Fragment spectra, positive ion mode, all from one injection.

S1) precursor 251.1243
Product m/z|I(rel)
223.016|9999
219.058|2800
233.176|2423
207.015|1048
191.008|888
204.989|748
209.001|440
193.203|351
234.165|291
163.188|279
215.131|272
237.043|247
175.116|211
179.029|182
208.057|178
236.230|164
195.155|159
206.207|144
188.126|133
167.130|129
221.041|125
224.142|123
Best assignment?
Tentative composition C12H20NaO4+. Another ion of the same compound would help confirm this. Some main peaks are unassigned, so the spectrum may be mixed. It comes off at 543 s.

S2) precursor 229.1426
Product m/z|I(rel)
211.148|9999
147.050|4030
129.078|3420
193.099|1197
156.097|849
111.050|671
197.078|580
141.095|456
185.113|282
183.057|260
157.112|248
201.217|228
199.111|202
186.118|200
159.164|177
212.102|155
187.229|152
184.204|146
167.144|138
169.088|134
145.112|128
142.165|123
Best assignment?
The ion is C12H21O4+. This scan alone may not settle the call. Some main peaks are unassigned, so the spectrum may be mixed. It comes off at 543 s.

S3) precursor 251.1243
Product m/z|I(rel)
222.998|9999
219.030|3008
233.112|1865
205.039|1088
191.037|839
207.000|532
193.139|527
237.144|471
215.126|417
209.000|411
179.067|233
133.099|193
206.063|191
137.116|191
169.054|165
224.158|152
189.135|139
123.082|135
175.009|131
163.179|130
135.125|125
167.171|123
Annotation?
The ion is C12H20NaO4+. Another ion of the same compound would help confirm this. Some main peaks are unassigned, so the spectrum may be mixed. It comes off at 544 s.

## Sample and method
Mass spectrometer: LTQ Orbitrap Velos (Thermo Scientific)
Run type: pooled QC
Title: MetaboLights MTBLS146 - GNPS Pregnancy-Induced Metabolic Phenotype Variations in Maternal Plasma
